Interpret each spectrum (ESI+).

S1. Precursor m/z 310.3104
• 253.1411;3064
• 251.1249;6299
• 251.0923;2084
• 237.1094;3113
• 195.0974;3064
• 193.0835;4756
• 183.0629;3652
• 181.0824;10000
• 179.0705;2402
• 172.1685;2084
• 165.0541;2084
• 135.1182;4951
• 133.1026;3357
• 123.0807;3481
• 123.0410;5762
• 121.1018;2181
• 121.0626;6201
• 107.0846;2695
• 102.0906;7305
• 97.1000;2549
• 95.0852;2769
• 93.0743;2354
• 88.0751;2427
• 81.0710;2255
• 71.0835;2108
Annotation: Tentative composition C20H40NO+. Possibly formed in the source. Much of the strong signal is not assigned to this ion. Retention time: 9.2 min.

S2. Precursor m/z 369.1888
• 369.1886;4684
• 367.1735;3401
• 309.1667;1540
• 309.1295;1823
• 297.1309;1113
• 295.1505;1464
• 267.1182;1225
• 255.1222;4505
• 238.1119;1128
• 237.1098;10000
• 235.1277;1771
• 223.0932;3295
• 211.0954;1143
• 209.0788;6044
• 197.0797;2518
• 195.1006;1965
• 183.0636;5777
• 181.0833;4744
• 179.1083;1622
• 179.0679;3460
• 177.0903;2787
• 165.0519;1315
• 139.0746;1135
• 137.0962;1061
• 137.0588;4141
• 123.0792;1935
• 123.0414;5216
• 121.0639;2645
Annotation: Tentative composition C17H30NaO7+. Another ion of the same compound would help confirm this. Estimated probability 0.55. Retention time: 10.2 min.
Peak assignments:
  137.0962 C9H13O+
  139.0746 C8H11O2+
  165.0519 C7H10NaO3+
  177.0903 C11H13O2+
  223.0932 C10H16NaO4+
  267.1182 C12H20NaO5+
  309.1295 C14H22NaO6+ loss of C3H8O
  309.1667 C15H26NaO5+ loss of C2H4O2
  369.1886 precursor

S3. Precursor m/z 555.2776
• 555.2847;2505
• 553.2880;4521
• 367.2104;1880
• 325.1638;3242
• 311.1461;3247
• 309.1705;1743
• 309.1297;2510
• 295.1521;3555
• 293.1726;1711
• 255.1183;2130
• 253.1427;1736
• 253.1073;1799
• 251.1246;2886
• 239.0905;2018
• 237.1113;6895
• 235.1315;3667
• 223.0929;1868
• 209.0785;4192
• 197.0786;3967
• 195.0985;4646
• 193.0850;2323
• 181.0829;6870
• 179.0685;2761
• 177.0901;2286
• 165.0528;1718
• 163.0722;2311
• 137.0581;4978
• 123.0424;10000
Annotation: Formula candidates: C26H44NaO11+, score 0.12. Retention time: 10.1 min.

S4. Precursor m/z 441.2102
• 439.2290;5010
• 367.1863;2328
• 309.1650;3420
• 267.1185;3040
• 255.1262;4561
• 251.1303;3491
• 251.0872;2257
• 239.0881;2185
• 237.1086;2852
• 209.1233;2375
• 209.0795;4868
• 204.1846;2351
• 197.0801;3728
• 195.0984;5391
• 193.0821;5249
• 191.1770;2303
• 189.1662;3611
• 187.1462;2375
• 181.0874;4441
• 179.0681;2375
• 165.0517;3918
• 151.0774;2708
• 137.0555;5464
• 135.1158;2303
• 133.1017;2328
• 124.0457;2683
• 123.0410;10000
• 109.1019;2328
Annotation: C20H34NaO9+; most likely C20H34O9 as [M+Na]+. No structure assigned. This scan alone may not settle the call. Estimated probability 0.76. Retention time: 7.6 min.
Peak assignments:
  109.1019 C8H13+
  133.1017 C10H13+
  135.1158 C10H15+
  165.0517 C7H10NaO3+
  239.0881 C10H16NaO5+
  251.0872 C11H16NaO5+
  267.1185 C12H20NaO5+
  309.1650 C15H26NaO5+

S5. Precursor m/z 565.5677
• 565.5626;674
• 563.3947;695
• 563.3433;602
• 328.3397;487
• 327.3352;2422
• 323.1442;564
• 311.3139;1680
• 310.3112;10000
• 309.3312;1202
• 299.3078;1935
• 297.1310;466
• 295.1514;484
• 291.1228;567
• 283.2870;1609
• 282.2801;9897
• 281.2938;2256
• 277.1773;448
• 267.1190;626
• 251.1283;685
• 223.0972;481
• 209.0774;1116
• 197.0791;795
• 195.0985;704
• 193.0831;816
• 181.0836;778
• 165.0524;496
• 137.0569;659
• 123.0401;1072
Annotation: [M+H]+ of C36H72N2O2; probably N-[2-(hexadecanoylamino)ethyl]octadecanamide, CCCCCCCCCCCCCCCCCC(=O)NCCNC(=O)CCCCCCCCCCCCCCC or a near isomer. Estimated probability 0.70. Retention time: 9.2 min.
Ranked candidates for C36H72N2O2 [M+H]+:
  N-[2-(hexadecanoylamino)ethyl]octadecanamide, CCCCCCCCCCCCCCCCCC(=O)NCCNC(=O)CCCCCCCCCCCCCCC, p=0.70
  other, p=0.30
Peak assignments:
  281.2938 C18H37N2+
  282.2801 C18H36NO+
  299.3078 C18H39N2O+
  310.3112 C20H40NO+
  327.3352 C20H43N2O+
  565.5626 precursor

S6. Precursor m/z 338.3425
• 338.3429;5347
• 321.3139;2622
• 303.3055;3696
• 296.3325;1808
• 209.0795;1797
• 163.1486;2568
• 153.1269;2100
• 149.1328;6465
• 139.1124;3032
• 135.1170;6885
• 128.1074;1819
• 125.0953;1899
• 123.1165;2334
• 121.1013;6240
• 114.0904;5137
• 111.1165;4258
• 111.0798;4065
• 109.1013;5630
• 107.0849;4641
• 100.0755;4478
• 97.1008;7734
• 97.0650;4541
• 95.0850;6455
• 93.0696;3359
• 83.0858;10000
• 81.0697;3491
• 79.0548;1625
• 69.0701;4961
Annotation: C22H44NO+; most likely C22H43NO as [M+H]+. No structure assigned. Class: Fatty Acyls. Estimated probability 0.95. Retention time: 9.6 min.
Peak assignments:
  69.0701 C5H9+
  79.0548 C6H7+
  81.0697 C6H9+
  83.0858 C6H11+
  93.0696 C7H9+
  95.0850 C7H11+
  97.0650 C6H9O+
  97.1008 C7H13+
  100.0755 C5H10NO+
  107.0849 C8H11+
  109.1013 C8H13+
  111.0798 C7H11O+
  111.1165 C8H15+
  114.0904 C6H12NO+
  121.1013 C9H13+
  123.1165 C9H15+
  125.0953 C8H13O+
  128.1074 C7H14NO+
  135.1170 C10H15+
  139.1124 C9H15O+
  149.1328 C11H17+
  153.1269 C10H17O+
  163.1486 C12H19+
  296.3325 C20H42N+ loss of C2H2O
  303.3055 C22H39+ loss of H2O + NH3
  321.3139 C22H41O+ loss of NH3
  338.3429 precursor

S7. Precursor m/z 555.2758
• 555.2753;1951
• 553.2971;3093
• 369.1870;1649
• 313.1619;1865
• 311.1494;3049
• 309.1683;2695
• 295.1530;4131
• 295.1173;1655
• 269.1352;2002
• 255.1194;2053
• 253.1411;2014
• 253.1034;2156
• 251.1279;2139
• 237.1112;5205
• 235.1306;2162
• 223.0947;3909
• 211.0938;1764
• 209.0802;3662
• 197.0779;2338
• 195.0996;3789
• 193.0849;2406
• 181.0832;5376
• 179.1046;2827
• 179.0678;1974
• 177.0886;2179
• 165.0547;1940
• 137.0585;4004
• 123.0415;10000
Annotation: Formula candidates: C26H44NaO11+, score 0.09. Retention time: 10.0 min.

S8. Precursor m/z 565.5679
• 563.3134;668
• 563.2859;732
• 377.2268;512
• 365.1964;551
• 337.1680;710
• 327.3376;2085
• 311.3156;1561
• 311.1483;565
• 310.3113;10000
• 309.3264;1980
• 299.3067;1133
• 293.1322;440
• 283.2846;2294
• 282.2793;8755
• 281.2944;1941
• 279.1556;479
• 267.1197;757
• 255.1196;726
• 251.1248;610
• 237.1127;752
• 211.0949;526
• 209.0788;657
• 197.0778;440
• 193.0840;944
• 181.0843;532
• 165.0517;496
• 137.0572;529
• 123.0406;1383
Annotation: Tentative composition C36H73N2O2+. Estimated probability 0.58. Retention time: 9.3 min.
Ranked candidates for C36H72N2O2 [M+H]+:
  N-[2-(hexadecanoylamino)ethyl]octadecanamide, CCCCCCCCCCCCCCCCCC(=O)NCCNC(=O)CCCCCCCCCCCCCCC, p=0.26
  N-[4-(hexadecanoylamino)butyl]hexadecanamide, CCCCCCCCCCCCCCCC(=O)NCCCCNC(=O)CCCCCCCCCCCCCCC, p=0.08
  other, p=0.66
Peak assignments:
  281.2944 C18H37N2+
  282.2793 C18H36NO+
  299.3067 C18H39N2O+
  309.3264 C20H41N2+
  310.3113 C20H40NO+
  327.3376 C20H43N2O+

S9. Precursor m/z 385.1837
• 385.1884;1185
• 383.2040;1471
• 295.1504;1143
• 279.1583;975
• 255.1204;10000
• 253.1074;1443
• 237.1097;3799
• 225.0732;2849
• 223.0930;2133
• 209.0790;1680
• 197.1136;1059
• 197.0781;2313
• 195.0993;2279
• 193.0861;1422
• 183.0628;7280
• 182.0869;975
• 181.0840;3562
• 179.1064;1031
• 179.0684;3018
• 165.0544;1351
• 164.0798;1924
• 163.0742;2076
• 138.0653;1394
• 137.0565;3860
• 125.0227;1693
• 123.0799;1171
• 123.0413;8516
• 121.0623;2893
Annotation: Tentative composition C17H30NaO8+. Estimated probability 0.60. Retention time: 10.0 min.
Peak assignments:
  123.0799 C8H11O+
  125.0227 C6H5O3+
  165.0544 C9H9O3+
  179.1064 C11H15O2+
  197.1136 C9H18NaO3+
  223.0930 C10H16NaO4+
  225.0732 C9H14NaO5+

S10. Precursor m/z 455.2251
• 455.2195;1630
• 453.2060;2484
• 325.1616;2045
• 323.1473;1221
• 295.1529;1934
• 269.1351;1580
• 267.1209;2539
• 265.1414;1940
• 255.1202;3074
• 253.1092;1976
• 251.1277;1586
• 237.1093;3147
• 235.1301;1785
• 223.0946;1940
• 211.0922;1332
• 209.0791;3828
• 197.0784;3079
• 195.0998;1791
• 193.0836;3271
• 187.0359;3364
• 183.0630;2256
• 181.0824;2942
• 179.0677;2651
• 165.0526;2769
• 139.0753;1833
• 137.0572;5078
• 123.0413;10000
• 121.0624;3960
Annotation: C21H36NaO9+; most likely C21H36O9 as [M+Na]+. No structure assigned. Estimated probability 0.87. Retention time: 10.0 min.
Peak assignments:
  139.0753 C8H11O2+
  165.0526 C7H10NaO3+
  223.0946 C10H16NaO4+
  251.1277 C14H19O4+
  269.1351 C12H22NaO5+
  323.1473 C15H24NaO6+
  325.1616 C15H26NaO6+

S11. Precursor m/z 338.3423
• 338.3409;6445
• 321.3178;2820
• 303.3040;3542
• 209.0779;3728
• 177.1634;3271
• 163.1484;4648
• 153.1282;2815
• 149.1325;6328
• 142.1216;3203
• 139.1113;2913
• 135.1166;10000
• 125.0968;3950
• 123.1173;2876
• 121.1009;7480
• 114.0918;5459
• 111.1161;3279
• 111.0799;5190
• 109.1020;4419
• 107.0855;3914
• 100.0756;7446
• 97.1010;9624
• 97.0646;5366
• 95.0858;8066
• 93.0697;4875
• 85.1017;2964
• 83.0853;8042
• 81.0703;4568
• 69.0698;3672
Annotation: C22H44NO+; most likely C22H43NO as [M+H]+. No structure assigned. Class: Fatty Acyls. Estimated probability 0.95. Retention time: 10.2 min.
Peak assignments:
  69.0698 C5H9+
  81.0703 C6H9+
  83.0853 C6H11+
  85.1017 C6H13+
  93.0697 C7H9+
  95.0858 C7H11+
  97.0646 C6H9O+
  97.1010 C7H13+
  100.0756 C5H10NO+
  107.0855 C8H11+
  109.1020 C8H13+
  111.0799 C7H11O+
  111.1161 C8H15+
  114.0918 C6H12NO+
  121.1009 C9H13+
  123.1173 C9H15+
  125.0968 C8H13O+
  135.1166 C10H15+
  139.1113 C9H15O+
  142.1216 C8H16NO+
  149.1325 C11H17+
  153.1282 C10H17O+
  163.1484 C12H19+
  177.1634 C13H21+
  303.3040 C22H39+ loss of H2O + NH3
  338.3409 precursor

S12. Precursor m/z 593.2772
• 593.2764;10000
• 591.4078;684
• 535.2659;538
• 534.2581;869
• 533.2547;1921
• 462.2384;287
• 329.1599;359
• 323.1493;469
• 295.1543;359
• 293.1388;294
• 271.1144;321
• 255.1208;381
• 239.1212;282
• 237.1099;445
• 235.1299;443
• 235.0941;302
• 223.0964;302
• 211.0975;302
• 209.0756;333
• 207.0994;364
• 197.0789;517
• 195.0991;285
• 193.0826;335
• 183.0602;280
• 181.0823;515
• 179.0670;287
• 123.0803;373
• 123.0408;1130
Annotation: Tentative composition C32H42NaO9+. This scan alone may not settle the call. Estimated probability 0.62. Retention time: 8.2 min.
Peak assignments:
  123.0803 C8H11O+
  207.0994 C10H16NaO3+
  211.0975 C11H15O4+
  223.0964 C12H15O4+
  235.0941 C11H16NaO4+
  271.1144 C11H20NaO6+
  293.1388 C16H21O5+
  323.1493 C17H23O6+
  329.1599 C16H25O7+
  593.2764 precursor

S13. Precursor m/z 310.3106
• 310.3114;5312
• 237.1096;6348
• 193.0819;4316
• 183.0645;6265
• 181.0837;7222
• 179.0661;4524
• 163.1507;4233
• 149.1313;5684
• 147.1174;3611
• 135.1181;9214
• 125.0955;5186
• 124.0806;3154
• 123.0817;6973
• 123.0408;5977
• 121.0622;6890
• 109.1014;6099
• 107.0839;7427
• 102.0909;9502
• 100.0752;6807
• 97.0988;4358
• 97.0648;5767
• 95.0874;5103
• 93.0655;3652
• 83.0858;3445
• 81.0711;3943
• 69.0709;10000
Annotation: Tentative composition C20H40NO+. Possibly formed in the source. Estimated probability 0.84. Retention time: 9.2 min.
Peak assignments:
  69.0709 C5H9+
  81.0711 C6H9+
  83.0858 C6H11+
  97.0648 C6H9O+
  100.0752 C5H10NO+
  102.0909 C5H12NO+
  109.1014 C8H13+
  123.0817 C8H11O+
  125.0955 C8H13O+
  135.1181 C10H15+
  147.1174 C11H15+
  149.1313 C11H17+
  310.3114 precursor

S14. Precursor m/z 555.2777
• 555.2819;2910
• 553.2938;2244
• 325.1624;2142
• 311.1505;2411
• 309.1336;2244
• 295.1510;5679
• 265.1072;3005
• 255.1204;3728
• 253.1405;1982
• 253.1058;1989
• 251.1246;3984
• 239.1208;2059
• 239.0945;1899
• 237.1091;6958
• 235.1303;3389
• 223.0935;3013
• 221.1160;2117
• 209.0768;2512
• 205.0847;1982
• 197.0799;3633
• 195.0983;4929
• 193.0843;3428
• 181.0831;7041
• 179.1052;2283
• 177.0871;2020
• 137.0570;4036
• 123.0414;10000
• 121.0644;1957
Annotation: Formula candidates: C26H44NaO11+, score 0.13. Retention time: 10.1 min.

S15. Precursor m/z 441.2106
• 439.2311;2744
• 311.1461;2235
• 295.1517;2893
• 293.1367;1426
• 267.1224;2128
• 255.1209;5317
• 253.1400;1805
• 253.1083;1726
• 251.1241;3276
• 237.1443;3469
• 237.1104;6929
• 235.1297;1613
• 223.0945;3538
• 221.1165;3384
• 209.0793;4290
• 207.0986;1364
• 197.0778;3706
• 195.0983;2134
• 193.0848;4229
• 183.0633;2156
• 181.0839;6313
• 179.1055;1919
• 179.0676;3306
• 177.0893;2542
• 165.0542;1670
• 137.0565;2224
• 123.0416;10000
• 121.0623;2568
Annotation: C20H34NaO9+; most likely C20H34O9 as [M+Na]+. No structure assigned. This scan alone may not settle the call. Estimated probability 0.72. Retention time: 10.3 min.
Peak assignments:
  165.0542 C9H9O3+
  177.0893 C9H14NaO2+
  207.0986 C10H16NaO3+
  223.0945 C10H16NaO4+
  237.1443 C12H22NaO3+
  251.1241 C12H20NaO4+
  253.1083 C13H17O5+
  253.1400 C12H22NaO4+
  293.1367 C14H22NaO5+
  311.1461 C14H24NaO6+

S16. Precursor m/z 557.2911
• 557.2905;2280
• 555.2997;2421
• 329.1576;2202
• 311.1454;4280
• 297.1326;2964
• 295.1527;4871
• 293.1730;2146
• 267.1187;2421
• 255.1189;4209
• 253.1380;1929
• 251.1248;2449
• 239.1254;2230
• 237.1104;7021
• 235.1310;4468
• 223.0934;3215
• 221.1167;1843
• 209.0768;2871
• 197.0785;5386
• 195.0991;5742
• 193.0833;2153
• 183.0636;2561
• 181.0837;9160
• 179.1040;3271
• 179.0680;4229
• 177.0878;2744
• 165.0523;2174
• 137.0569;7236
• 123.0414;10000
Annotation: Formula candidates: C26H46NaO11+, score 0.10. Retention time: 10.2 min.

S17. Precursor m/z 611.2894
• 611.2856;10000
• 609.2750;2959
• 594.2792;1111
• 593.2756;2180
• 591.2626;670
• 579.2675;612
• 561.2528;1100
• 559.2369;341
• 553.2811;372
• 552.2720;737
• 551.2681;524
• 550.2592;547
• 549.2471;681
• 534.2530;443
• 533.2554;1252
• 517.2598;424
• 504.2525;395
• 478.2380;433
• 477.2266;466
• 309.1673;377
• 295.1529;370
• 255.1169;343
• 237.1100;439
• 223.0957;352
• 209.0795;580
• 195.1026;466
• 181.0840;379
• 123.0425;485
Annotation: C35H39N4O6+; most likely C35H38N4O6 as [M+H]+. No structure assigned. Class: Tetrapyrroles and derivatives. Estimated probability 0.72. Retention time: 7.8 min.
Peak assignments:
  223.0957 C12H15O4+
  478.2380 C32H32NO3+
  533.2554 C33H33N4O3+ loss of C2H6O3
  549.2471 C33H33N4O4+ loss of C2H6O2
  551.2681 C33H35N4O4+ loss of C2H4O2
  553.2811 C33H37N4O4+ loss of C2H2O2
  559.2369 C34H31N4O4+ loss of CH8O2
  561.2528 C34H33N4O4+ loss of CH6O2
  593.2756 C35H37N4O5+ loss of H2O
  611.2856 precursor

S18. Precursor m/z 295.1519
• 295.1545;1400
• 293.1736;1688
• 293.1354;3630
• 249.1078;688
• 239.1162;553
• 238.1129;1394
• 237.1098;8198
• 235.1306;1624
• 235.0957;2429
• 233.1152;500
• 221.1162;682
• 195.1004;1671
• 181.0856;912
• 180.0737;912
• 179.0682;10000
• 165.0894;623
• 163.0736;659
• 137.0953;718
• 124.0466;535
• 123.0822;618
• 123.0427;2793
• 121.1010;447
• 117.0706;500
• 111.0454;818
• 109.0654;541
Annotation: Tentative composition C14H24NaO5+. Estimated probability 0.80. Retention time: 10.3 min.
Ranked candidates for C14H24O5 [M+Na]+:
  1,2-bis[(4S)-2,2-dimethyl-1,3-dioxolan-4-yl]but-3-en-2-ol, C=CC(O)(CC1COC(C)(C)O1)C1COC(C)(C)O1, p=0.16
  other, p=0.84
Peak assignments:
  109.0654 C7H9O+
  111.0454 C6H7O2+
  117.0706 C9H9+
  121.1010 C9H13+
  137.0953 C9H13O+
  163.0736 C8H12NaO2+
  165.0894 C8H14NaO2+
  233.1152 C12H18NaO3+ loss of C2H6O2
  235.0957 C11H16NaO4+ loss of C3H8O
  249.1078 C12H18NaO4+ loss of C2H6O

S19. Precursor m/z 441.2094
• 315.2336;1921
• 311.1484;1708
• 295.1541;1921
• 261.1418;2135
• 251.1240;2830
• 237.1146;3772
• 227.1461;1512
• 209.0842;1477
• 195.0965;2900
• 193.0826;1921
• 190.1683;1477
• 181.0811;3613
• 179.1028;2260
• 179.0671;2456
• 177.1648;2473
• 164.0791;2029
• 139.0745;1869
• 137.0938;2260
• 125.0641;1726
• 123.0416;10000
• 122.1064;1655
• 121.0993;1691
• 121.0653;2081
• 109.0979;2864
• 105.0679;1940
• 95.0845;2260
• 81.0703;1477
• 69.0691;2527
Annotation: C20H34NaO9+; most likely C20H34O9 as [M+Na]+. No structure assigned. This scan alone may not settle the call. Estimated probability 0.80. Retention time: 7.5 min.
Peak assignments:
  69.0691 C5H9+
  81.0703 C6H9+
  95.0845 C7H11+
  137.0938 C7H14NaO+
  139.0745 C8H11O2+
  177.1648 C13H21+
  179.1028 C9H16NaO2+
  251.1240 C12H20NaO4+

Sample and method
Organism or sample type: Ceratotherium simum simum
Acquired on: maXis
Preparation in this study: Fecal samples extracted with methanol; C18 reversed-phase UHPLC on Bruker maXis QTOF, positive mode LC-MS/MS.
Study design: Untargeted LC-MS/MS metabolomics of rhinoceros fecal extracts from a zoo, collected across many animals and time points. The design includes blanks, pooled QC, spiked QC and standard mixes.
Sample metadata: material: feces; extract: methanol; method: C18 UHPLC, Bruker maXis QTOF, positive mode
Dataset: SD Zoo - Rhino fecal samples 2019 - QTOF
